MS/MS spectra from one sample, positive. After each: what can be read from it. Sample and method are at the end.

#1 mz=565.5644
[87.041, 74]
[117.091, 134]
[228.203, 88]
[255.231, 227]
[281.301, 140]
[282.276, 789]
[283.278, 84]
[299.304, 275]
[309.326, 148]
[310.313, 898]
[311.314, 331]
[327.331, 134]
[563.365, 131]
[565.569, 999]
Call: Composition C36H73N2O2+; not identified further. A better scan would help confirm this. It comes off at 541 s.

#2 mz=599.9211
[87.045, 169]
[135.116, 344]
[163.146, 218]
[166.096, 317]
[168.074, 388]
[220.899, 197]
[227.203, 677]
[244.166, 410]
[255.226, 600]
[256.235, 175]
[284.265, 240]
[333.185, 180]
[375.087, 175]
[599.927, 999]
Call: Small ions: 135.116 C10H15+, 87.045 C4H7O2+. No confident formula. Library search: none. It comes off at 542 s.

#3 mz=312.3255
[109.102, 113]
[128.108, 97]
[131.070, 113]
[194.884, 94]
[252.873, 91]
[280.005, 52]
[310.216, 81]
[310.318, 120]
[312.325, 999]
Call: Best ion formula, uncertain: C20H42NO+. A better scan would help confirm this. It comes off at 542 s.

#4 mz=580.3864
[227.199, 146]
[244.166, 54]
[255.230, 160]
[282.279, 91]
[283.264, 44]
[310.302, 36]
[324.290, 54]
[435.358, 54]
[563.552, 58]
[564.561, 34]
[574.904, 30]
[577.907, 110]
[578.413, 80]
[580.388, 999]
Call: No confident formula. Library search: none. It comes off at 543 s.

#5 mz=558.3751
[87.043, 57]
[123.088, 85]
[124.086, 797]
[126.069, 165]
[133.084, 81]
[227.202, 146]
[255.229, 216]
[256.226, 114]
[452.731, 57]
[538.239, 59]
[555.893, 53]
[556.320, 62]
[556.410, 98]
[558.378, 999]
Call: Small ions: 87.043 C4H7O2+. No confident formula. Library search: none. It comes off at 543 s.

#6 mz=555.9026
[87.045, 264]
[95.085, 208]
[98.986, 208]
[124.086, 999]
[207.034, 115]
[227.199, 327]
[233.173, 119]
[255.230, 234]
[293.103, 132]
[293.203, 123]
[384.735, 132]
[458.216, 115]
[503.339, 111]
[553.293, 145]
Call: Small ions: 124.086 C6H10N3+, 95.085 C7H11+. No confident formula. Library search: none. It comes off at 544 s.

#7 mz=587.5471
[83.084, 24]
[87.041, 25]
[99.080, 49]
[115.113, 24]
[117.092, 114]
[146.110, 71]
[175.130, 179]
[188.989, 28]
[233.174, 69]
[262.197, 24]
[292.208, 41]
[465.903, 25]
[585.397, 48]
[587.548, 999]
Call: Best ion formula, uncertain: C36H72N2NaO2+. This ion alone may not settle the call. It comes off at 547 s.

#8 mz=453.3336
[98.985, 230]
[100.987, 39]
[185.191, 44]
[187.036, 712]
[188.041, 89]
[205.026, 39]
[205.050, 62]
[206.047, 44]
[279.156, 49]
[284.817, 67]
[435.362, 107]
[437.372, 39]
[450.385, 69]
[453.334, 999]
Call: Best ion formula, uncertain: C23H50O6P+. A better scan would help confirm this. (p = 0.79). It comes off at 548 s.
Structure candidates for C23H49O6P [M+H]+, most likely first: 0.08 2,3-dihydroxypropyl icosyl hydrogen phosphate, CCCCCCCCCCCCCCCCCCCCOP(=O)(O)OCC(O)CO | 0.03 CC(C)(CCCCCO)CCCCOCCCCC(C)(C)CCCCOP(=O)(O)O | 0.89 something else

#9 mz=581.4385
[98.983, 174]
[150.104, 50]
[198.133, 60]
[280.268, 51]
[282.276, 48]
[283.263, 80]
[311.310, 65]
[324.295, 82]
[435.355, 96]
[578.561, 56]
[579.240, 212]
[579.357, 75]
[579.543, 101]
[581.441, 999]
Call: Best ion formula, uncertain: C32H62NaO7+. A better scan would help confirm this. It comes off at 550 s.

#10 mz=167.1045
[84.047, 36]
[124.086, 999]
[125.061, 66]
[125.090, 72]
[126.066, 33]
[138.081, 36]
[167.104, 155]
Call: Small ions: 124.086 C6H10N3+. Formula candidates: C6H11N6+, score 0.35. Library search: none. It comes off at 554 s.

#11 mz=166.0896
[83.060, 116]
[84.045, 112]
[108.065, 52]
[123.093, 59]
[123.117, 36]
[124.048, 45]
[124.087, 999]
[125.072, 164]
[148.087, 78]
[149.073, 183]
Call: No confident formula. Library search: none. It comes off at 555 s.

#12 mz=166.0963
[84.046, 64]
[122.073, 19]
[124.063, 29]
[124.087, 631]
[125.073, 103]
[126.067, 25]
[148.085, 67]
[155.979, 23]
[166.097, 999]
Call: Neutral losses: H2O to 148.085. Ion C8H12N3O+, likely [M+H]+ of C8H11N3O; structure open. (p = 0.88). It comes off at 563 s.
Structure candidates for C8H11N3O [M+H]+, most likely first: 0.08 CC(=O)Nc1ccc(C)c(N)n1 (in silico) | 0.04 CC(=O)Nc1cc(C)cc(N)n1 (in silico) | 0.03 CC(=O)Nc1nc(N)ccc1C (in silico) | 0.85 something else

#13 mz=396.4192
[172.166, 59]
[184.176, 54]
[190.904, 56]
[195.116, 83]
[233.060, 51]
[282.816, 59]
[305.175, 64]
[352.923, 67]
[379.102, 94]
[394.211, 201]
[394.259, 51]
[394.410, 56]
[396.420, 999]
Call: Best ion formula, uncertain: C26H54NO+. A better scan would help confirm this. It comes off at 563 s.

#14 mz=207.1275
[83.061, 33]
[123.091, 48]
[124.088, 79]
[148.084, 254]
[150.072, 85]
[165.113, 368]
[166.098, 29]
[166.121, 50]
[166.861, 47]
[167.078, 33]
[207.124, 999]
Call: No confident formula. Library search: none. It comes off at 565 s.

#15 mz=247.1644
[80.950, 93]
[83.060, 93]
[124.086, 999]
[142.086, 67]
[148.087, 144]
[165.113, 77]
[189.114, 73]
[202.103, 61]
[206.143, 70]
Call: Best ion formula, uncertain: C11H23N2O4+. A better scan would help confirm this. Much of the strong signal is not assigned to this ion. It comes off at 566 s.

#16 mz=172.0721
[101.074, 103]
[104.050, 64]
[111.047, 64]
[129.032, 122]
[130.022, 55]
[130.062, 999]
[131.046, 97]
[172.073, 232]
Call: Neutral losses: C2H2O to 130.062. Ion C6H10N3O3+, likely [M+H]+ of C6H9N3O3; structure open. A better scan would help confirm this. (p = 0.79). It comes off at 567 s.

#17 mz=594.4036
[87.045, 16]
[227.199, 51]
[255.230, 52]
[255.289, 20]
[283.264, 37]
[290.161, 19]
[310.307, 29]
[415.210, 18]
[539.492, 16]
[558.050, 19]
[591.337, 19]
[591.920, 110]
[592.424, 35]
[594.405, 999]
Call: Small ions: 87.045 C4H7O2+. No confident formula. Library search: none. It comes off at 568 s.

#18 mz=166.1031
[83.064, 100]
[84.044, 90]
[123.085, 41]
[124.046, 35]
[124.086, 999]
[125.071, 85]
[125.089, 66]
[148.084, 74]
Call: No confident formula. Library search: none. It comes off at 568 s.

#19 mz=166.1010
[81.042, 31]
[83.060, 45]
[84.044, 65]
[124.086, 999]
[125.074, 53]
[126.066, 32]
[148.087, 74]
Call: No confident formula. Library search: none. It comes off at 571 s.

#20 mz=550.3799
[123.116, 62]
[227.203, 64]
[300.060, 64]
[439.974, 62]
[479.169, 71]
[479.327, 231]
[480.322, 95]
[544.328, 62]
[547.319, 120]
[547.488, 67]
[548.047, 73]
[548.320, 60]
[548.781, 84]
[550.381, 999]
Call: Small ions: 123.116 C9H15+. No confident formula. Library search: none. It comes off at 572 s.

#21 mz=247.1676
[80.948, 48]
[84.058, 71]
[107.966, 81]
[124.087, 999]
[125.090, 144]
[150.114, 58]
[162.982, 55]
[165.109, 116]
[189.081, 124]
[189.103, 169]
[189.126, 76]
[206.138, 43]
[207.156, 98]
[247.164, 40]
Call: Best ion formula, uncertain: C12H19N6+. (p = 0.82). It comes off at 575 s.

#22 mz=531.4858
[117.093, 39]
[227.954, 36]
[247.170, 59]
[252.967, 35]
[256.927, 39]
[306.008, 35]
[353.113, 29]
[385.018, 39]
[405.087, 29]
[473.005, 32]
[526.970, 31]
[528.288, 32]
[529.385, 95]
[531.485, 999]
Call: Best ion formula, uncertain: C32H64N2NaO2+. This ion alone may not settle the call. It comes off at 583 s.

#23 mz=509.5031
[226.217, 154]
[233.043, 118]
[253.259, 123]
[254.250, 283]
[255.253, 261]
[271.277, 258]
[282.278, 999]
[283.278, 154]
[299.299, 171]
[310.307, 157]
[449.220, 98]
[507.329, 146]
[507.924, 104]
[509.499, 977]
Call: No confident formula. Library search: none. It comes off at 584 s.

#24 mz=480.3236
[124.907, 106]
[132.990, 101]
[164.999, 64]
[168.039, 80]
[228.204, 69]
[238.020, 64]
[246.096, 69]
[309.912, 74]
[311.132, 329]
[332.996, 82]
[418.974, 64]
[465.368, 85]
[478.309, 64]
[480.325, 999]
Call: Small ions: 168.039 C6H6N3O3+. No confident formula. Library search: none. It comes off at 586 s.

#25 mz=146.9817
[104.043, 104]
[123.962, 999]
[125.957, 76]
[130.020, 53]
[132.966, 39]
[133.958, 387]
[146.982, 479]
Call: Reads as inorganic or metal-containing ion. (p = 0.80). It comes off at 591 s.

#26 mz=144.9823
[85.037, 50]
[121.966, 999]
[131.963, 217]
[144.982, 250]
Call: Reads as inorganic or metal-containing ion. (p = 0.80). It comes off at 594 s.

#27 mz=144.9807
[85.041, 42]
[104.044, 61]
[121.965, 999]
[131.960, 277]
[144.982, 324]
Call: Reads as inorganic or metal-containing ion. (p = 0.80). It comes off at 594 s.

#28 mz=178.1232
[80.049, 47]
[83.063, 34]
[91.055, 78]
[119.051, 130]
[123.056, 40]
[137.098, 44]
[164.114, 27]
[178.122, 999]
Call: Best ion formula, uncertain: C11H16NO+. It comes off at 597 s.

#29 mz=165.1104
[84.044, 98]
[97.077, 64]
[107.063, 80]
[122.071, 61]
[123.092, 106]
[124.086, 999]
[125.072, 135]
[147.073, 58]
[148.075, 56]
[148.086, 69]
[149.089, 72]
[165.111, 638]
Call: No confident formula. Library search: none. It comes off at 600 s.

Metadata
Species: Homo sapiens
Mass spectrometer: maXis
Study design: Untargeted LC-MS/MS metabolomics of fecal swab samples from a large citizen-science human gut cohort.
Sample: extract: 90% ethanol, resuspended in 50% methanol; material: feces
Title: AmericanGut3K dataset
MassIVE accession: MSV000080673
